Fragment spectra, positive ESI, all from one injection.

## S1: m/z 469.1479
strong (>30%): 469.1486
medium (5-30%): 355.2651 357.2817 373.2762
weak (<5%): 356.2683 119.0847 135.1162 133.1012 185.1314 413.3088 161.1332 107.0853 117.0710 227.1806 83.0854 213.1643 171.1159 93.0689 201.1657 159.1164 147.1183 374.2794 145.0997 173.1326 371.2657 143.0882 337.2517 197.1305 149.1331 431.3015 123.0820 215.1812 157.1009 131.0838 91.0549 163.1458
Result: Tentative composition C23H26NaO9+. Another ion of the same compound would help confirm this. Retention 3.9 min.

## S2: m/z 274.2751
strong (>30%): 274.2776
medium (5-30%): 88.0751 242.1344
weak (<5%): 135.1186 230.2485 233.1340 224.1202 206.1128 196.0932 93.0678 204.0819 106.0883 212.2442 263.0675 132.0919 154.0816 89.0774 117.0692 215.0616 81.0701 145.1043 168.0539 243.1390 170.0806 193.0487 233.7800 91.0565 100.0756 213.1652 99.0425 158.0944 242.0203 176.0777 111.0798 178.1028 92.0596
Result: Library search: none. No formula scored well. Retention 3.9 min.

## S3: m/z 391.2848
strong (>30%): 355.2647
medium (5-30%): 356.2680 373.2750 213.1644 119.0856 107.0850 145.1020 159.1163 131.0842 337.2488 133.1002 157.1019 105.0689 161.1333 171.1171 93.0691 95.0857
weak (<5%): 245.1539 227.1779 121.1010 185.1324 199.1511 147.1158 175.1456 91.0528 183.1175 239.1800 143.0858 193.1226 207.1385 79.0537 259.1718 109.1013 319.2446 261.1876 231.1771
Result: Ion formula C24H39O4+; adduct and structure open. Retention 3.9 min.

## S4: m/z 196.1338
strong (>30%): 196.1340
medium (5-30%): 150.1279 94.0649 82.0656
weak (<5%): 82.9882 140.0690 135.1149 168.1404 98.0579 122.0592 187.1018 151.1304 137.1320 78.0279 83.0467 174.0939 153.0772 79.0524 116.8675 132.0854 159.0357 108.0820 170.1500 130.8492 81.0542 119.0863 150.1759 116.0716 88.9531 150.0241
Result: Ion formula C11H18NO2+; adduct and structure open. This scan alone may not settle the call. Retention 4.0 min.
Peak formulas, by exact mass: m/z 82.0656 C5H8N+; m/z 94.0649 C6H8N+; m/z 119.0863 C9H11+ loss of C2H7NO2; m/z 122.0592 C7H8NO+ loss of C4H10O; m/z 137.1320 C10H17+ loss of CHNO2; m/z 150.1279 C10H16N+ loss of CH2O2; m/z 196.1340 C11H18NO2+ (precursor)

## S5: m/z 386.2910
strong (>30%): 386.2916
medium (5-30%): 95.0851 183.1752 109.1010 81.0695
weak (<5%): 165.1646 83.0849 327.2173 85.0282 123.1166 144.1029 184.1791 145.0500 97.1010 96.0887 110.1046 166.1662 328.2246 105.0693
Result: Ion C21H40NO5+, likely [M+H]+ of C21H39NO5; structure open. Retention 4.0 min.
Peak formulas, by exact mass: m/z 81.0695 C6H9+; m/z 83.0849 C6H11+; m/z 85.0282 C4H5O2+; m/z 95.0851 C7H11+; m/z 97.1010 C7H13+; m/z 105.0693 C8H9+; m/z 109.1010 C8H13+; m/z 123.1166 C9H15+; m/z 144.1029 C7H14NO2+; m/z 145.0500 C6H9O4+; m/z 165.1646 C12H21+; m/z 183.1752 C12H23O+; m/z 327.2173 C18H31O5+ loss of C3H9N; m/z 386.2916 C21H40NO5+ (precursor)

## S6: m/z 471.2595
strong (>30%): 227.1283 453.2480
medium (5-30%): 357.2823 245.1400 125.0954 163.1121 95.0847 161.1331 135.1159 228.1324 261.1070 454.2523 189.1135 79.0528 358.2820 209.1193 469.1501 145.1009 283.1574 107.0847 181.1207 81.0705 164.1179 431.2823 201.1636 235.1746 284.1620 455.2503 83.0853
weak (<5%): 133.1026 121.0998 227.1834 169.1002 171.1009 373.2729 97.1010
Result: Tentative composition C24H39O9+. This scan alone may not settle the call. Retention 4.0 min.
Peak formulas, by exact mass: m/z 81.0705 C6H9+; m/z 83.0853 C6H11+; m/z 95.0847 C7H11+; m/z 107.0847 C8H11+; m/z 125.0954 C8H13O+; m/z 145.1009 C11H13+; m/z 161.1331 C12H17+; m/z 163.1121 C11H15O+; m/z 171.1009 C9H15O3+; m/z 201.1636 C15H21+; m/z 227.1283 C12H19O4+; m/z 453.2480 C24H37O8+ loss of H2O

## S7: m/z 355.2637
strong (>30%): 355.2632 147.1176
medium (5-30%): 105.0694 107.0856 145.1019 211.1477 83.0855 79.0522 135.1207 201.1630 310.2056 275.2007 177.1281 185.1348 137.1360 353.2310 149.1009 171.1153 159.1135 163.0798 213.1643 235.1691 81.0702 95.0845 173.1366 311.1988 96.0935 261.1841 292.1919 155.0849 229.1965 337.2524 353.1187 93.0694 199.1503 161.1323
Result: Tentative composition C24H35O2+. Retention 4.0 min.
Peak formulas, by exact mass: m/z 81.0702 C6H9+; m/z 83.0855 C6H11+; m/z 93.0694 C7H9+; m/z 105.0694 C8H9+; m/z 107.0856 C8H11+; m/z 145.1019 C11H13+; m/z 147.1176 C11H15+; m/z 155.0849 C12H11+; m/z 161.1323 C12H17+; m/z 177.1281 C12H17O+; m/z 201.1630 C15H21+; m/z 211.1477 C16H19+; m/z 213.1643 C16H21+; m/z 235.1691 C15H23O2+; m/z 261.1841 C17H25O2+ loss of C7H10; m/z 275.2007 C18H27O2+ loss of C6H8; m/z 337.2524 C24H33O+ loss of H2O; m/z 355.2632 C24H35O2+ (precursor)

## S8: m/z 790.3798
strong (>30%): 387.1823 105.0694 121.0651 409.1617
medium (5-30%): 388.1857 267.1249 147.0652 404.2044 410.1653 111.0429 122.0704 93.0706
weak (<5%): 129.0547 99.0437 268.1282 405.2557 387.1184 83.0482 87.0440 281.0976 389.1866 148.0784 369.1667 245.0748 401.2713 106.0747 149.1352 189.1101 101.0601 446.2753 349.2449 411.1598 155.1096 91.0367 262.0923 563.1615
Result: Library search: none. No formula scored well. Small ions: 147.0652 C6H11O4+, 121.0651 C8H9O+, 105.0694 C8H9+. Retention 4.0 min.

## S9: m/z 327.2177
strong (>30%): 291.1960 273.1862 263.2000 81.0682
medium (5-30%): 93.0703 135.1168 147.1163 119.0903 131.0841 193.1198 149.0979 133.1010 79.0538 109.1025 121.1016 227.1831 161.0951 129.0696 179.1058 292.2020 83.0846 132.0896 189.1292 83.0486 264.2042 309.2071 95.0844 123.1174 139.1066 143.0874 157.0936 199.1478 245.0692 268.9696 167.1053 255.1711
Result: Ion C18H31O5+, likely [M+H]+ of C18H30O5; structure open. Retention 4.0 min.

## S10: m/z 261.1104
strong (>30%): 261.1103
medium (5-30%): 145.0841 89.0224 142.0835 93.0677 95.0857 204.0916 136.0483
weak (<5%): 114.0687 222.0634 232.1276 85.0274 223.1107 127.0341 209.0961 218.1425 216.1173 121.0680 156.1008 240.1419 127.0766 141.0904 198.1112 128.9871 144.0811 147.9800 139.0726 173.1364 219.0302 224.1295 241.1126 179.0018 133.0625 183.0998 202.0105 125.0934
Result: Tentative composition C13H18NaO4+. This scan alone may not settle the call. Retention 4.1 min.

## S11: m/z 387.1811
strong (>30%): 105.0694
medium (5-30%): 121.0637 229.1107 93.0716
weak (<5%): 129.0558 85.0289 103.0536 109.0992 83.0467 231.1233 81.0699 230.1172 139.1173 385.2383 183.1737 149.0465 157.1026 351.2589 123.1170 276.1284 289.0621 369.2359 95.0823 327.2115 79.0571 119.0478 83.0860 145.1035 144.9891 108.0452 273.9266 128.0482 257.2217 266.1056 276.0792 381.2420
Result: Ion C22H27O6+, likely [M+H]+ of C22H26O6; structure open. This scan alone may not settle the call. Retention 4.1 min.
Peak formulas, by exact mass: m/z 105.0694 C8H9+
Candidates for C22H26O6 [M+H]+, with the chance of each: Cc1ccc(C2OC3COC(c4ccc(C)cc4)OC3C(C(O)CO)O2)cc1, p=28%; Cc1cccc(C2OC3COC(c4cccc(C)c4)OC3C(C(O)CO)O2)c1, p=7%; Cc1ccc(C2OC3COC(c4ccccc4C)OC3C(C(O)CO)O2)cc1, p=4%; Cc1ccccc1C1OC2COC(c3ccccc3C)OC2C(C(O)CO)O1, p=3%; something else, p=58%

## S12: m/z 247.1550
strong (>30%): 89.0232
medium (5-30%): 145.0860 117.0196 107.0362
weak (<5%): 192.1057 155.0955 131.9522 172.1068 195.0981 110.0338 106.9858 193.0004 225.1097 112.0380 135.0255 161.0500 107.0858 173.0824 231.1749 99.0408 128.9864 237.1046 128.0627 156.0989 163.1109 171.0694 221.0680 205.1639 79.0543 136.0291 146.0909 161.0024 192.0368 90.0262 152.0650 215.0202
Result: Ion C12H23O5+, likely [M+H]+ of C12H22O5; structure open. This scan alone may not settle the call. Retention 4.1 min.
Peak formulas, by exact mass: m/z 89.0232 C3H5O3+; m/z 145.0860 C7H13O3+
Candidates for C12H22O5 [M+H]+, with the chance of each: dibutyl (s)-malate, CCCCOC(=O)CC(O)C(=O)OCCCC, p=17%; butyl 2-(2-butoxy-2-oxoethoxy)acetate, CCCCOC(=O)COCC(=O)OCCCC, p=5%; something else, p=78%

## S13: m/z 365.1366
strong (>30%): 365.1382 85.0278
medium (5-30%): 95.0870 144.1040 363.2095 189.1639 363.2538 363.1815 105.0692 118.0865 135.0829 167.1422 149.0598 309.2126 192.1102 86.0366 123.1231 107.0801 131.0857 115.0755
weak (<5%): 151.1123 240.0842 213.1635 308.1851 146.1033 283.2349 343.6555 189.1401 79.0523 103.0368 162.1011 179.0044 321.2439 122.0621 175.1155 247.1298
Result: Tentative composition C20H22NaO5+. Retention 4.1 min.

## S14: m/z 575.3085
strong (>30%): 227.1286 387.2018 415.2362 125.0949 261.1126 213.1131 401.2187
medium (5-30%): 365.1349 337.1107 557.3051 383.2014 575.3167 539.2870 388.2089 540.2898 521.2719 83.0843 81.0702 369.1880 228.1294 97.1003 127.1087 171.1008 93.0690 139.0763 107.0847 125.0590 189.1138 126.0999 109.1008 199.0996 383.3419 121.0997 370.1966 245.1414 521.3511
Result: Tentative composition C28H47O12+. Retention 4.1 min.
Peak formulas, by exact mass: m/z 81.0702 C6H9+; m/z 93.0690 C7H9+; m/z 97.1003 C7H13+; m/z 107.0847 C8H11+; m/z 109.1008 C8H13+; m/z 125.0590 C7H9O2+; m/z 139.0763 C8H11O2+; m/z 171.1008 C9H15O3+; m/z 213.1131 C11H17O4+; m/z 227.1286 C12H19O4+; m/z 261.1126 C15H17O4+; m/z 387.2018 C19H31O8+; m/z 388.2089 C19H32O8+•; m/z 539.2870 C28H43O10+ loss of 2 H2O

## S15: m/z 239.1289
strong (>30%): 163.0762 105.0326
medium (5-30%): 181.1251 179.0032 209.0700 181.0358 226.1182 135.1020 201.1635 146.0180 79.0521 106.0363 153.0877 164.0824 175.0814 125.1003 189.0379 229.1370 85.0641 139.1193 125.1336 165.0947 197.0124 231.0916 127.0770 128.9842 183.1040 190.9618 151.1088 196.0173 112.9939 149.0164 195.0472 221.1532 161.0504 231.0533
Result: Ion C13H19O4+, likely [M+H]+ of C13H18O4; structure open. Likely class: Benzene and substituted derivatives. This scan alone may not settle the call. Retention 4.1 min.
Peak formulas, by exact mass: m/z 85.0641 C5H9O+; m/z 105.0326 C7H5O+; m/z 135.1020 C6H15O3+; m/z 163.0762 C10H11O2+ loss of C3H8O2
Candidates for C13H18O4 [M+H]+, with the chance of each: 1-(2-hydroxypropoxy)propan-2-yl benzoate, CC(O)COCC(C)OC(=O)c1ccccc1, p=13%; 1-(1-hydroxypropan-2-yloxy)propan-2-yl benzoate, CC(CO)OCC(C)OC(=O)c1ccccc1, p=3%; something else, p=84%

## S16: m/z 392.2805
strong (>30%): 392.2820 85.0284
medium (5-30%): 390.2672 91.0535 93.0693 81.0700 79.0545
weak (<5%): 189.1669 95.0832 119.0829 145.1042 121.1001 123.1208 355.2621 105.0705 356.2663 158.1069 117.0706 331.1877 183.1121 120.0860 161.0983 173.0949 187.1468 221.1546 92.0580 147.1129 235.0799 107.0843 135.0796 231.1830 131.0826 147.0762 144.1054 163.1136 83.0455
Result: Ion formula C23H38NO4+; adduct and structure open. This scan alone may not settle the call. Retention 4.1 min.
Peak formulas, by exact mass: m/z 79.0545 C6H7+; m/z 81.0700 C6H9+; m/z 85.0284 C4H5O2+; m/z 91.0535 C7H7+; m/z 93.0693 C7H9+; m/z 105.0705 C8H9+; m/z 117.0706 C9H9+; m/z 135.0796 C9H11O+; m/z 221.1546 C14H21O2+; m/z 392.2820 C23H38NO4+ (precursor)

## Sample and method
Sample origin: Homo sapiens
MS platform: maXis
Sample: material: stool; cesarean delivery: No; clinical group: rotavirus vaccine responder; extract: 90% ethanol; treatment: antibiotic use: <6 months
Project: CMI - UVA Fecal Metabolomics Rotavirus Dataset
Tags: CMI, GNPS, Fecal, Metabolomics
MassIVE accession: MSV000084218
